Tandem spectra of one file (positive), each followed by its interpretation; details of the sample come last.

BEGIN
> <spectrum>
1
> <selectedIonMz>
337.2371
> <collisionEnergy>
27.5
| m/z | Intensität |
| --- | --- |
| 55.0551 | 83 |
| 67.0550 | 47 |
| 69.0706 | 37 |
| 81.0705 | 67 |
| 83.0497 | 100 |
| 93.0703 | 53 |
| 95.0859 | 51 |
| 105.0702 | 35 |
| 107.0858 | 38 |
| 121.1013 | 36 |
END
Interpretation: C20H33O4+; most likely C20H32O4 as [M+H]+. No structure assigned. (p = 0.75).

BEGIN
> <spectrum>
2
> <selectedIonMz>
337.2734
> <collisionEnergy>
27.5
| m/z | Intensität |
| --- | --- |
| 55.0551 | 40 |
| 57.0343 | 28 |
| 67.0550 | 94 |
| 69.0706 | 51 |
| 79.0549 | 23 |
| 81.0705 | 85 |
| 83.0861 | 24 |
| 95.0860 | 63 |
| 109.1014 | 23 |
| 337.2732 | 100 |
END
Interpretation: Probably MG 18:2, C21H38O4, as [M+H-H2O]+. (p = 0.70).

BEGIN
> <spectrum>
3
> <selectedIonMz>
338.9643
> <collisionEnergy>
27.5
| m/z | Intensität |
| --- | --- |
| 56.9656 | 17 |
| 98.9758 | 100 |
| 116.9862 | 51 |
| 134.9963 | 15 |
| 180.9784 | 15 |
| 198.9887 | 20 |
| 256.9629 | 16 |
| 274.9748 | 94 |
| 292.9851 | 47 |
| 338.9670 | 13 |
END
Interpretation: Reads as inorganic or metal-containing ion. (p = 0.65).

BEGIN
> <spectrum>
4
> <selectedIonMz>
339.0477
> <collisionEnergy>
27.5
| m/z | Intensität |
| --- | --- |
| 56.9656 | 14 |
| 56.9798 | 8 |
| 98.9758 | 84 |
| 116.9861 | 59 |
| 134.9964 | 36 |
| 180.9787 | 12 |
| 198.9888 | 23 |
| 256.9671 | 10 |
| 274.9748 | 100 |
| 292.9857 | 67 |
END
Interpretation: Reads as inorganic or metal-containing ion. (p = 0.65).

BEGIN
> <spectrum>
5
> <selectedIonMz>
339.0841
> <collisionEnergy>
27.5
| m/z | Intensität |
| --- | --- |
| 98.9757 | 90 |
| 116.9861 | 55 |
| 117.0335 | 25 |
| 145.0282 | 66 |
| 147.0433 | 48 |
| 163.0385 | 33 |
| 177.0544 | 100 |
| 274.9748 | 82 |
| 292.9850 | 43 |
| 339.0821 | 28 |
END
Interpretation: No confident formula. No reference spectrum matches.

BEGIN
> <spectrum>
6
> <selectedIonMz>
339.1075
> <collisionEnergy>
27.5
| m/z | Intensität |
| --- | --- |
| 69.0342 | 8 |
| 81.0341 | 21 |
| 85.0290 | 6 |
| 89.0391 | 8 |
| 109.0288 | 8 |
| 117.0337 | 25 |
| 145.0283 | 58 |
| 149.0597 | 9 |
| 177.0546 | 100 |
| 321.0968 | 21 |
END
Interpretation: Neutral losses: H2O to 321.0968, C6H10O5 to 177.0546. [M+H-H2O]+ of C16H20O9; a weak lead is HY-N2723, COc1cc(C=CC(=O)OCC2OC(O)C(O)C(O)C2O)ccc1O or something close to it. Class: Cinnamic acids and derivatives. (p = 0.51).
Chance of each structure for C16H20O9 [M+H-H2O]+: HY-N2723, COc1cc(C=CC(=O)OCC2OC(O)C(O)C(O)C2O)ccc1O (0.19); Feruloyl Hexoside, COc1cc(C=CC(=O)OC2OC(CO)C(O)C(O)C2O)ccc1O (0.14); not listed (0.67)

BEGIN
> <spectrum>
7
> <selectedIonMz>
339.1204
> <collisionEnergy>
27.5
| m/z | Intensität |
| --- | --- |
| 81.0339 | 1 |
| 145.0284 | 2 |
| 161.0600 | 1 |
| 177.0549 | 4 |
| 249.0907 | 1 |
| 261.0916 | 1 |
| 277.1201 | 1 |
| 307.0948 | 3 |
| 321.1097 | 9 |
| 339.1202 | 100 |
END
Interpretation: Neutral losses: H2O to 321.1097, CH4O to 307.0948. Ion formula probably C18H20NaO5+. (p = 0.90).

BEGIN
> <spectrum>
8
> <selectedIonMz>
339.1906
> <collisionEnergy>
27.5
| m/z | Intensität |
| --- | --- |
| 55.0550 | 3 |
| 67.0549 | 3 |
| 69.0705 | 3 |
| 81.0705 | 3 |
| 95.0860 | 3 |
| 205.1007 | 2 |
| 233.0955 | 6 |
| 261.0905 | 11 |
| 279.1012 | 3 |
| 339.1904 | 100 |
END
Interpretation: Fragments with one fitting formula: 95.0860 C7H11+, 81.0705 C6H9+. No confident formula. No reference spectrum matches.

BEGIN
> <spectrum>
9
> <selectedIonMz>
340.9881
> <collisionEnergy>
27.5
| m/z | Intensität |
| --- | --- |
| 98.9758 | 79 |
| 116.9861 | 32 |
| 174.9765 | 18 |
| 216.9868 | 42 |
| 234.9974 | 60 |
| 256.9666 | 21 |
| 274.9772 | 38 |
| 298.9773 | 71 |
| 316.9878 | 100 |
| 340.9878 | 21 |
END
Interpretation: Reads as inorganic or metal-containing ion. (p = 0.80).

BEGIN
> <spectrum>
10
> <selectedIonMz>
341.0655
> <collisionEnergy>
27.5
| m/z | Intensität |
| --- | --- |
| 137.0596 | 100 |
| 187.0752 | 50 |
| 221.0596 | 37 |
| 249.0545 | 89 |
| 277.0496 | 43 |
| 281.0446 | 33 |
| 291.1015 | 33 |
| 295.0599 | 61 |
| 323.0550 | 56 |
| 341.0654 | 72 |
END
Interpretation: Neutral losses: H2O to 323.0550, CH2O2 to 295.0599, C2H4O2 to 281.0446, CH2O2 + H2O to 277.0496. Ion formula C18H13O7+; adduct and structure open. (p = 0.99).

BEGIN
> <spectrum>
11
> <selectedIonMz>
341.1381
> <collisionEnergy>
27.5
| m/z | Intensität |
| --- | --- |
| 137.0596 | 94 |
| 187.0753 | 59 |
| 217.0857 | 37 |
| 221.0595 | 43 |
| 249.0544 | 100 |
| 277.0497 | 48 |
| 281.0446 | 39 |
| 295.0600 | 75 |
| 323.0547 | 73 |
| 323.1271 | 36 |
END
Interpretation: Neutral losses: H2O to 323.1271. Ion formula C20H21O5+; adduct and structure open. (p = 0.98).
Chance of each structure for C20H22O6 [M+H-H2O]+: pinoresinol, COc1cc(C2OCC3C(c4ccc(O)c(OC)c4)OCC23)ccc1O (0.10); not listed (0.90)

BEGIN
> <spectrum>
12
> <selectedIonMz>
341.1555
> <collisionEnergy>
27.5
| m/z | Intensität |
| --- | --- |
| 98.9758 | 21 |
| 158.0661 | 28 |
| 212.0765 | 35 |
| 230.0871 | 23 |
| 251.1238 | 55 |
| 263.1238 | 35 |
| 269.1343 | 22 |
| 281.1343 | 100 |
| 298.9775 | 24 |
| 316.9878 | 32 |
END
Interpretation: Neutral losses: C2H4O2 to 281.1343. No confident formula. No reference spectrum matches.

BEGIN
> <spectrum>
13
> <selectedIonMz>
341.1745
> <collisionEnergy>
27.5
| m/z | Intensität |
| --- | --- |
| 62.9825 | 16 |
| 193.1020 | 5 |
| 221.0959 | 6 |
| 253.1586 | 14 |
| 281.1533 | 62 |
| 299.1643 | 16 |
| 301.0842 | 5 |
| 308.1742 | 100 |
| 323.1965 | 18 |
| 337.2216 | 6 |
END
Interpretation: Neutral losses: C2H2O to 299.1643, C2H4O2 to 281.1533. Ion formula probably C21H25O4+.

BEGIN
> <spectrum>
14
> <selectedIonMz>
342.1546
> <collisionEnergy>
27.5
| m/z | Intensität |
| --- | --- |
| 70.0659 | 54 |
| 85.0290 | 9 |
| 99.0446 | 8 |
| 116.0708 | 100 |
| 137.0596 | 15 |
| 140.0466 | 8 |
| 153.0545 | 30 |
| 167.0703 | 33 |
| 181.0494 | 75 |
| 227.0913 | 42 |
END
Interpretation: Ion formula probably C16H24NO7+. (p = 0.83).

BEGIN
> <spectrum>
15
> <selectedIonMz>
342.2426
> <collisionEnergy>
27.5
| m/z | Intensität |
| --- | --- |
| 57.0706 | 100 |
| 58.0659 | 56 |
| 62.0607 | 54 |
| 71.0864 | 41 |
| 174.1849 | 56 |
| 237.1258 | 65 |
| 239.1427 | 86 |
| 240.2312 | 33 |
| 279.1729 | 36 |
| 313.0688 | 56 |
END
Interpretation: Ion formula probably C22H32NO2+. (p = 0.81).

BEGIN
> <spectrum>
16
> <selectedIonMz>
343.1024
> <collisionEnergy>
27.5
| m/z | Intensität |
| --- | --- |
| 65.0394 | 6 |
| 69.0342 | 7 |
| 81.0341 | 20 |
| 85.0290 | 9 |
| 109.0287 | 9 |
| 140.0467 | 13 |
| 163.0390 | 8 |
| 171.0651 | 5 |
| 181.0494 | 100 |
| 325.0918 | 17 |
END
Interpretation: Neutral losses: H2O to 325.0918, C6H10O5 to 181.0494. [M+H-H2O]+ of C15H20O10; a weak lead is COc1cc(C(=O)OCC2OC(O)C(O)C(O)C2O)cc(OC)c1O or something close to it. Class: Tannins. (p = 0.57).
Chance of each structure for C15H20O10 [M+H-H2O]+: COc1cc(C(=O)OCC2OC(O)C(O)C(O)C2O)cc(OC)c1O (0.57); Benzoic acid + 1O, 2MeO, O-Hex, COc1cc(C(=O)OC2OC(CO)C(O)C(O)C2O)cc(OC)c1O (0.05); not listed (0.38)

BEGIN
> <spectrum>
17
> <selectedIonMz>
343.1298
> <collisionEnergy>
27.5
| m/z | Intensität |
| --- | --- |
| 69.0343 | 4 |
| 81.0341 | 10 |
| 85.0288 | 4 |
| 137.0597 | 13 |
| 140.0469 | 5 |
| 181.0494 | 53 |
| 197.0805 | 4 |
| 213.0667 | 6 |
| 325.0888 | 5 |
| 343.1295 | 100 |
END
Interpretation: Fragments with one fitting formula: 85.0288 C4H5O2+, 81.0341 C5H5O+. Candidate ion formulas, none certain: C18H19N2O5+, score 0.17. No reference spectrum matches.

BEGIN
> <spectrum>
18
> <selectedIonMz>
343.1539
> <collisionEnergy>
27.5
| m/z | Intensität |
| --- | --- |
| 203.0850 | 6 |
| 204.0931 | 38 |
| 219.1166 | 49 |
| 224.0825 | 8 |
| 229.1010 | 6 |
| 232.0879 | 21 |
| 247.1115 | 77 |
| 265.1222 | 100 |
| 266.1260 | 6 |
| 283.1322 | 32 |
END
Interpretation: Neutral losses: C2H4O2 to 283.1322. C20H23O5+; most likely C20H22O5 as [M+H]+. No structure assigned. (p = 0.85).

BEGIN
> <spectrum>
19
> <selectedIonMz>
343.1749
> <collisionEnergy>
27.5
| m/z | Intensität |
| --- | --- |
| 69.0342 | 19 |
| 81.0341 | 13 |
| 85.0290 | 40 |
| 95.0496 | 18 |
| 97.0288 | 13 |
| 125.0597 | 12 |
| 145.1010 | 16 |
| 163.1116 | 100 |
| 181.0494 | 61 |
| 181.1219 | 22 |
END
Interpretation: Neutral losses: C6H10O5 to 181.1219, C6H12O6 to 163.1116. C17H27O7+; most likely C17H26O7 as [M+H]+. No structure assigned. (p = 0.74).
Chance of each structure for C17H26O7 [M+H]+: Jasmolone glucoside, CCC=CCC1=C(C)C(OC2OC(CO)C(O)C(O)C2O)CC1=O (0.13); not listed (0.87)

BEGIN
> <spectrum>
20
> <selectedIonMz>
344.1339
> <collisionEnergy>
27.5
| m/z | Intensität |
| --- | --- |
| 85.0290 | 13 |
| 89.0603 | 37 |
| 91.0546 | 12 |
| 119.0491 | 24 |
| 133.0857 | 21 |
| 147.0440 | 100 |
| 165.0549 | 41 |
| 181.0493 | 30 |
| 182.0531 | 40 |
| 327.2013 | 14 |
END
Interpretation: Fragments with one fitting formula: 133.0857 C6H13O3+, 89.0603 C4H9O2+, 85.0290 C4H5O2+. Commonly read as 133.0857 (polyethylene glycol unit), 89.0603 (polyethylene glycol unit), though other structures fit. No confident formula. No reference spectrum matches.

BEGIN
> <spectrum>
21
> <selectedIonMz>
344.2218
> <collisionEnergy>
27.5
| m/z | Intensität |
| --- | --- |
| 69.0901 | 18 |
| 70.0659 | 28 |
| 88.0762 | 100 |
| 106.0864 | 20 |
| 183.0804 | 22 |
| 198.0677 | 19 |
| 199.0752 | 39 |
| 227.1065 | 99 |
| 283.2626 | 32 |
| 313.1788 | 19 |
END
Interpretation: Ion formula probably C21H30NO3+. (p = 0.84).

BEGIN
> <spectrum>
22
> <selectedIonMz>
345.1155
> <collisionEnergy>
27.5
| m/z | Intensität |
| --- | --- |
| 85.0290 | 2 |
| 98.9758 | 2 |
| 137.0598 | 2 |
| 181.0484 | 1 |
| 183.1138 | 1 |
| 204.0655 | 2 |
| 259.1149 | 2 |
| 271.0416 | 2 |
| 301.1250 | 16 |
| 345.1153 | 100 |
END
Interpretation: Neutral losses: CO2 to 301.1250, C3H2O3 to 259.1149. C13H22NaO9+; most likely C13H22O9 as [M+Na]+. No structure assigned.

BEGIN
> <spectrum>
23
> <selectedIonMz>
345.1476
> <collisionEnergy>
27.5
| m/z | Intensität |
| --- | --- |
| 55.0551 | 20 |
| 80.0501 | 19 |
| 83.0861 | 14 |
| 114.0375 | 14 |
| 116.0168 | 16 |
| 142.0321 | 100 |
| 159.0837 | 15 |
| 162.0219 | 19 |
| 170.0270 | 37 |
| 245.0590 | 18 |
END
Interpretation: Ion formula probably C15H25N2O5S+. (p = 0.73).

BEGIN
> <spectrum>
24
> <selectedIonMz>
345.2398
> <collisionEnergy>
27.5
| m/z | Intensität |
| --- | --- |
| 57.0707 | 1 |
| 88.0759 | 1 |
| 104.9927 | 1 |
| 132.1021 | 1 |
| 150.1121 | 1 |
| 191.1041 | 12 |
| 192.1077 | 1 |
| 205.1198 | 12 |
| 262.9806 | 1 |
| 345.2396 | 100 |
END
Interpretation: Fragments with one fitting formula: 132.1021 C6H14NO2+. No confident formula. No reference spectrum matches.

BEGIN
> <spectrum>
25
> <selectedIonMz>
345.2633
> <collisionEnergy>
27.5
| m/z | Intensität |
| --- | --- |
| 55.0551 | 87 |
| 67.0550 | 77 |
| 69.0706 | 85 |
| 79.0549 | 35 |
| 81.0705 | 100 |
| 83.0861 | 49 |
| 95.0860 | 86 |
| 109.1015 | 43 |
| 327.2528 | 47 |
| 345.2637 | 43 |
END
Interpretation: Neutral losses: H2O to 327.2528. A weak lead: MG 16:1;O, C19H36O5, [M+H]+. (p = 0.65).

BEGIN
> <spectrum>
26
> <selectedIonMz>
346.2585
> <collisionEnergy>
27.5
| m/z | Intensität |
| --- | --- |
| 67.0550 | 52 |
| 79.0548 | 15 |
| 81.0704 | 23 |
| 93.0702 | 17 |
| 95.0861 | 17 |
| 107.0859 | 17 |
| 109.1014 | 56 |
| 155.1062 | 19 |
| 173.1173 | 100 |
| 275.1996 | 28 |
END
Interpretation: C18H36NO5+; most likely C18H32O5 as [M+NH4]+. No structure assigned. Class: Fatty Acyls. (p = 0.86).

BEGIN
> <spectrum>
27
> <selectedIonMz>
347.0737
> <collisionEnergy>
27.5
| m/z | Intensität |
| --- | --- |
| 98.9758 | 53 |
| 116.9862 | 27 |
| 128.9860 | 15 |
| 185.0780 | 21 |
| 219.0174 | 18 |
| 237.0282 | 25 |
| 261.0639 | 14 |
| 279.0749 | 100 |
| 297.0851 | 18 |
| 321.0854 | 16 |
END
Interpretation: Reads as calcium adduct ion (CaC9H20N2O8Na+). (p = 0.52).

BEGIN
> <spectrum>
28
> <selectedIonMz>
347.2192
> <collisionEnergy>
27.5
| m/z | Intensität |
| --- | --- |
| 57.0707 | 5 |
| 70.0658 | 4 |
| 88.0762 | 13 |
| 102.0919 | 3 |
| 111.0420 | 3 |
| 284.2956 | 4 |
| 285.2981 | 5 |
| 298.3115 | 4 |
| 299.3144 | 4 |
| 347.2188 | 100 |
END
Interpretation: Fragments with one fitting formula: 102.0919 C5H12NO+, 88.0762 C4H10NO+. No confident formula. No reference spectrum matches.

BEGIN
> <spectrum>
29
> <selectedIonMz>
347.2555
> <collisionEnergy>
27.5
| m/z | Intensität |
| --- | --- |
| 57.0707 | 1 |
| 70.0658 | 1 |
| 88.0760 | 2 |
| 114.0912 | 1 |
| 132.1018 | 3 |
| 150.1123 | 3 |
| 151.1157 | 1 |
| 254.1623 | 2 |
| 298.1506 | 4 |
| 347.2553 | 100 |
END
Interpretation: Fragments with one fitting formula: 150.1123 C6H16NO3+, 132.1018 C6H14NO2+, 88.0760 C4H10NO+. No confident formula. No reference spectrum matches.

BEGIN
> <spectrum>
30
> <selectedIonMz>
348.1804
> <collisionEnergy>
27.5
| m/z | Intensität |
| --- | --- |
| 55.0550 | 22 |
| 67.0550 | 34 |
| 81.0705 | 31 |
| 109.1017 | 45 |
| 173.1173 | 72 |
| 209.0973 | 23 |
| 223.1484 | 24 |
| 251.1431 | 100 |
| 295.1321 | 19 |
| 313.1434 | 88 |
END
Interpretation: Neutral losses: H2O + NH3 to 313.1434. Ion formula probably C19H26NO5+. (p = 0.81).

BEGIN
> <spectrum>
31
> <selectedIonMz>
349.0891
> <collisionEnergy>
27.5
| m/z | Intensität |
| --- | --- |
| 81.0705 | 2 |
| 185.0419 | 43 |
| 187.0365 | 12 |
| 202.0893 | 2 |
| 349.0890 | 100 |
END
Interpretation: Neutral losses: C6H10O5 to 187.0365. [M+Na]+ of C15H18O8; a weak lead is Coumaroyl Hexoside, O=C(C=Cc1ccc(O)cc1)OC1OC(CO)C(O)C(O)C1O or something close to it. (p = 0.67).
Chance of each structure for C15H18O8 [M+Na]+: Coumaroyl Hexoside, O=C(C=Cc1ccc(O)cc1)OC1OC(CO)C(O)C(O)C1O (0.10); not listed (0.90)

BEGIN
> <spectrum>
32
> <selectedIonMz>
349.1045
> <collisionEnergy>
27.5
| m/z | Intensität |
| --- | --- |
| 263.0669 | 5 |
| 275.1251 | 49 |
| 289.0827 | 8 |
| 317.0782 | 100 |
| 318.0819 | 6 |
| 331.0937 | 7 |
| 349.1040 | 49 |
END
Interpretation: Neutral losses: CH4O to 317.0782. Ion formula probably C19H18NaO5+. (p = 0.64).

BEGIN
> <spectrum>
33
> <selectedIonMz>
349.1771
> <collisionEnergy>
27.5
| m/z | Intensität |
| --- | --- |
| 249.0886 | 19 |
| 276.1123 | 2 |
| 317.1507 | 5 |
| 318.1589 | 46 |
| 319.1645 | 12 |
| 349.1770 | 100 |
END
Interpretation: Neutral losses: CH4O to 317.1507. Ion formula probably C21H26NaO3+. (p = 0.79).
Chance of each structure for C21H26O3 [M+Na]+: Octabenzone, CCCCCCCCOc1ccc(C(=O)c2ccccc2)c(O)c1 (0.30); not listed (0.70)

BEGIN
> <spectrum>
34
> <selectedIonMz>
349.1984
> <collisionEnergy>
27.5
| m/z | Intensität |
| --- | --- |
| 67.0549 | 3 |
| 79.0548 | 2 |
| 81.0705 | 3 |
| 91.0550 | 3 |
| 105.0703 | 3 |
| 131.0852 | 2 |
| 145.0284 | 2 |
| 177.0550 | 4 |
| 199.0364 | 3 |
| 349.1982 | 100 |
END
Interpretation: Ion formula probably C18H30NaO5+. This spectrum alone may not be enough to confirm it. (p = 0.69).
